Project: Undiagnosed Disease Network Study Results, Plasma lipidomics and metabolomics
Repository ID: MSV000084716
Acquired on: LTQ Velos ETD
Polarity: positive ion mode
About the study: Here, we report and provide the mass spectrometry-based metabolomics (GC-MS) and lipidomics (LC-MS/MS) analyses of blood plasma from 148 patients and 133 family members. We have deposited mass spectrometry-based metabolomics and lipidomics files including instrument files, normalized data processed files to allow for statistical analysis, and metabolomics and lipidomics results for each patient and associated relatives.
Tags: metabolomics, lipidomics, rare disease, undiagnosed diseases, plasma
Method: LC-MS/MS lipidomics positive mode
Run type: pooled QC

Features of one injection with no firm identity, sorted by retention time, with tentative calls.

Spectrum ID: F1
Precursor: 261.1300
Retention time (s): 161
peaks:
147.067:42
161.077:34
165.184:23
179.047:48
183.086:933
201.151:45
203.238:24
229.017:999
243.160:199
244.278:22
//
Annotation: Ion formula C10H22NaO6+; adduct and structure open. Another ion of the same compound would help confirm this.

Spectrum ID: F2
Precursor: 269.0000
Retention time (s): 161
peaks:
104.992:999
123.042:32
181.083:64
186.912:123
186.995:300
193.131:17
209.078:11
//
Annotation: Best ion formula, uncertain: C10H7Cl2N4O+. This scan alone may not settle the call. Much of the strong signal is not assigned to this ion.

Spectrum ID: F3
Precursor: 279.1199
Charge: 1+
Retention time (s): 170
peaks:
123.041:13 = C5H8NaO2+
137.096:17 = C9H13O+
191.104:48 = C10H16NaO2+
219.100:15 = C13H15O3+
221.115:19 = C11H18NaO3+
233.115:17 = C12H18NaO3+
261.111:18
261.148:15
261.221:13
279.120:999 = C13H20NaO5+ (precursor)
//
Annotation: Best ion formula, uncertain: C13H20NaO5+. This scan alone may not settle the call.

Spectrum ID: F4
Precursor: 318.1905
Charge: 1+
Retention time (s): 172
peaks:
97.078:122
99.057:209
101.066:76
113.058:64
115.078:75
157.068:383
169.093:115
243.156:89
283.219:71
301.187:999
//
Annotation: Ion formula C15H28NO6+; adduct and structure open. This scan alone may not settle the call.

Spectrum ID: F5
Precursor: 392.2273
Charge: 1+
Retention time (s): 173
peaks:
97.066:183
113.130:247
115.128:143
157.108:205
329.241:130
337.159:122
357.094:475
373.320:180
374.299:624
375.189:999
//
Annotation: Best ion formula, uncertain: C18H34NO8+. Another ion of the same compound would help confirm this.

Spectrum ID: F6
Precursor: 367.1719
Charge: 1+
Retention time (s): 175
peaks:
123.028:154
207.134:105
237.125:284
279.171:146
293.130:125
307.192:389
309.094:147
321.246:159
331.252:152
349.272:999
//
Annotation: Best ion formula, uncertain: C17H28NaO7+. This scan alone may not settle the call. Much of the strong signal is not assigned to this ion.

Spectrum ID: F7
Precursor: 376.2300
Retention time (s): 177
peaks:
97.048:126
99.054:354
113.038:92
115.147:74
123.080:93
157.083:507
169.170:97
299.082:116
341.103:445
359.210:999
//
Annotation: Small ions: 169.170 C10H21N2+, 113.038 C9H5+. Formula: undetermined. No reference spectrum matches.

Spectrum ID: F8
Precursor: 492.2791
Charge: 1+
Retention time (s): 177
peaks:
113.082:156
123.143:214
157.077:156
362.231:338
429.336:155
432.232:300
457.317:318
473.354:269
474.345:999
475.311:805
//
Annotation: Ion formula C23H42NO10+; adduct and structure open. This scan alone may not settle the call.

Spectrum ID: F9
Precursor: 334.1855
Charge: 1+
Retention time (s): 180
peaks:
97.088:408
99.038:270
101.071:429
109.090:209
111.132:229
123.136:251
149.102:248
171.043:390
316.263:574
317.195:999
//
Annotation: Ion formula C15H28NO7+; adduct and structure open. This scan alone may not settle the call. Much of the strong signal is not assigned to this ion.

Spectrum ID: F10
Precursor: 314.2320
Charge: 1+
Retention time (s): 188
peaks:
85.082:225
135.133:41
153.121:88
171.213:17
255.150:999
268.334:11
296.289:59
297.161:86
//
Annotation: Best ion formula, uncertain: C17H32NO4+. This scan alone may not settle the call. Much of the strong signal is not assigned to this ion.

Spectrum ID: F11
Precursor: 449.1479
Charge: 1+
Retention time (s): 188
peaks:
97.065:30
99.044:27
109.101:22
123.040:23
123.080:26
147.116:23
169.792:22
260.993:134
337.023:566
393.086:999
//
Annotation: Neutral losses: C4H8 to 393.086. Formula candidates: C20H25N4O6S+ (score 0.33, explains 73%). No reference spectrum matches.

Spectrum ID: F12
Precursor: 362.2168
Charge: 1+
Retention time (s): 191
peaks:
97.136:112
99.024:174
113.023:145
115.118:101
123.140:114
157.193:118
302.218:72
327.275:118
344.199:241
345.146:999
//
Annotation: Ion formula C17H32NO7+; adduct and structure open. This scan alone may not settle the call. Much of the strong signal is not assigned to this ion.

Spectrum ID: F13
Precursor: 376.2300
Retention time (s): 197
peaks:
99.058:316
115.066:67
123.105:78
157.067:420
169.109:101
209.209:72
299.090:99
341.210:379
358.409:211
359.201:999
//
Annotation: Best ion formula, uncertain: C18H34NO7+. This scan alone may not settle the call.

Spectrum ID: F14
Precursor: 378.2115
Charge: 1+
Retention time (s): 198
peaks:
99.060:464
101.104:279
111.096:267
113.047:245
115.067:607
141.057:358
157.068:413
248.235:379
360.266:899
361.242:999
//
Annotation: Best ion formula, uncertain: C17H32NO8+. This scan alone may not settle the call. Much of the strong signal is not assigned to this ion.

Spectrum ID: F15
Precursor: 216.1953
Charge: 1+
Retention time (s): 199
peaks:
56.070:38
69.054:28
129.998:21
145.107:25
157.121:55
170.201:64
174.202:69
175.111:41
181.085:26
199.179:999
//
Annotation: Best ion formula, uncertain: C12H26NO2+. This scan alone may not settle the call. Much of the strong signal is not assigned to this ion.

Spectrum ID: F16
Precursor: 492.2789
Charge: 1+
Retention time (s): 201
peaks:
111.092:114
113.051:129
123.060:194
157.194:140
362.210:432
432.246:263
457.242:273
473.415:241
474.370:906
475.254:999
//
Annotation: Ion formula C23H42NO10+; adduct and structure open. This scan alone may not settle the call.

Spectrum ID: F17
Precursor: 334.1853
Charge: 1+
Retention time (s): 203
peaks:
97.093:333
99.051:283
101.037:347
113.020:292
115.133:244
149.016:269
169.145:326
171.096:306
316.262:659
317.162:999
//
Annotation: Ion formula C15H28NO7+; adduct and structure open. This scan alone may not settle the call. Much of the strong signal is not assigned to this ion.

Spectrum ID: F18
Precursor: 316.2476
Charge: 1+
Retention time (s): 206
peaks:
85.074:243
155.127:95
239.182:18
257.210:999 = C15H29O3+
281.052:15
298.252:18
299.143:83
//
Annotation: Best ion formula, uncertain: C17H34NO4+. This scan alone may not settle the call.

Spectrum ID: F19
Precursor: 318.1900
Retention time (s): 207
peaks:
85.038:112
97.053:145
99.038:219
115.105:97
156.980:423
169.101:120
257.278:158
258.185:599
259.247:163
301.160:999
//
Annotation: Ion formula C15H28NO6+; adduct and structure open. This scan alone may not settle the call.

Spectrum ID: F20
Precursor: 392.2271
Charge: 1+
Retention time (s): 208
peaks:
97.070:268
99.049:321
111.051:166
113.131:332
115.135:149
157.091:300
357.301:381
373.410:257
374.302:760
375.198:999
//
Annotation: Formula: undetermined. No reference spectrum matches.

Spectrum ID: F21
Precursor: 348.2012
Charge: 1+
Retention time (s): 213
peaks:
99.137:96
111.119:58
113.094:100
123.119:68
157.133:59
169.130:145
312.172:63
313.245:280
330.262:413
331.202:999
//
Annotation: Ion formula C16H30NO7+; adduct and structure open. This scan alone may not settle the call.

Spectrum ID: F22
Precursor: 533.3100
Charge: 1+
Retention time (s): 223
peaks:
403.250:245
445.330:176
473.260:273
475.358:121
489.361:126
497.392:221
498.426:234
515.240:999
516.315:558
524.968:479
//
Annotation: Best ion formula, uncertain: C30H45O8+. This scan alone may not settle the call. Much of the strong signal is not assigned to this ion.

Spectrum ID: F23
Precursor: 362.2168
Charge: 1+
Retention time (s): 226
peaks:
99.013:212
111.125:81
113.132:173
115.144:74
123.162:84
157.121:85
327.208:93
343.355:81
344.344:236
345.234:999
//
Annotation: Ion formula C17H32NO7+; adduct and structure open. This scan alone may not settle the call. Much of the strong signal is not assigned to this ion.

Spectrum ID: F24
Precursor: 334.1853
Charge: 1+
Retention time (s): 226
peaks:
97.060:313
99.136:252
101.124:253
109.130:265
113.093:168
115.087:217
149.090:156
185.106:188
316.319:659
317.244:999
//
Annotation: Ion formula C15H28NO7+; adduct and structure open. This scan alone may not settle the call. Much of the strong signal is not assigned to this ion.

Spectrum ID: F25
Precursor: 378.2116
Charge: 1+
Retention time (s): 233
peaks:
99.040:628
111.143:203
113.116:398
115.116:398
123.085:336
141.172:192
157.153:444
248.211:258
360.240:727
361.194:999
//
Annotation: Best ion formula, uncertain: C17H32NO8+. This scan alone may not settle the call. Much of the strong signal is not assigned to this ion.

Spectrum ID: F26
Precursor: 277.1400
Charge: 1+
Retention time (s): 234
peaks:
123.080:11
149.023:999 = C8H5O3+
161.060:34
165.127:32
175.075:132 = C11H11O2+
203.070:128 = C12H11O3+
207.138:15
221.081:35
259.205:17
277.142:132 = C16H21O4+ (precursor)
//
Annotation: Best ion formula, uncertain: C16H21O4+.

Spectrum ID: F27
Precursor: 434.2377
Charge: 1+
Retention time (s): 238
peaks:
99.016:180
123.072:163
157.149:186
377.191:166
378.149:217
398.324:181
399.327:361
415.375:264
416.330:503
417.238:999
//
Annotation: Best ion formula, uncertain: C20H36NO9+. This scan alone may not settle the call. Much of the strong signal is not assigned to this ion.

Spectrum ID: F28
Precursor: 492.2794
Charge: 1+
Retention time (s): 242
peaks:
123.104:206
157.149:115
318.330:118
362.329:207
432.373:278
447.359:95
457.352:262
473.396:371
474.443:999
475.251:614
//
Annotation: Ion formula C23H42NO10+; adduct and structure open. This scan alone may not settle the call.

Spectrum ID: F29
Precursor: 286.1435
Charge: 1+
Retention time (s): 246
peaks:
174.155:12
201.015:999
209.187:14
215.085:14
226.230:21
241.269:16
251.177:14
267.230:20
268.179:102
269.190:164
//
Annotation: Best ion formula, uncertain: C17H20NO3+. This scan alone may not settle the call. Much of the strong signal is not assigned to this ion.

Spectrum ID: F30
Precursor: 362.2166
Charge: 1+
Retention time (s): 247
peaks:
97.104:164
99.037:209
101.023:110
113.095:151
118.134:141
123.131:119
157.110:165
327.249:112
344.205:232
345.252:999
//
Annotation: Ion formula C17H32NO7+; adduct and structure open. This scan alone may not settle the call. Much of the strong signal is not assigned to this ion.

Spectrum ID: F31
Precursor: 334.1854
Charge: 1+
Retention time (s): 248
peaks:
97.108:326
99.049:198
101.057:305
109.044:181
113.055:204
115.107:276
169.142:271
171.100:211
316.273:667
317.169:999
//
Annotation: Ion formula C15H28NO7+; adduct and structure open. This scan alone may not settle the call. Much of the strong signal is not assigned to this ion.

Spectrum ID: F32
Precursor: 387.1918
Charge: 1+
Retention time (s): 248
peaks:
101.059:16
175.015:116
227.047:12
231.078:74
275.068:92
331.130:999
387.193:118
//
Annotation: Neutral losses: C4H8 to 331.130. Formula candidates: C19H32O6P+ (score 0.55, explains 100%); C24H28NaO3+ (score 0.09, explains 100%). Top candidate: [M+H]+ of C19H31O6P. If C19H32O6P+: fragments: 331.130 C15H24O6P+, 275.068 C11H16O6P+, 231.078 C10H16O4P+, 175.015 C6H8O4P+. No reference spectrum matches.

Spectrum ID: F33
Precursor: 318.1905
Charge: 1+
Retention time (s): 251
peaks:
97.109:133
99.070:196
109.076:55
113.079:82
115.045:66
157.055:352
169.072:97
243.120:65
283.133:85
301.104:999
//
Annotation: Ion formula C15H28NO6+; adduct and structure open. This scan alone may not settle the call. Much of the strong signal is not assigned to this ion.

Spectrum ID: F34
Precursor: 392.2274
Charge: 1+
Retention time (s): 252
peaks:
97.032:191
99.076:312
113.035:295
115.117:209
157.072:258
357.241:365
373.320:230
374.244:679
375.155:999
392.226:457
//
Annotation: Best ion formula, uncertain: C18H34NO8+. This scan alone may not settle the call. Much of the strong signal is not assigned to this ion.
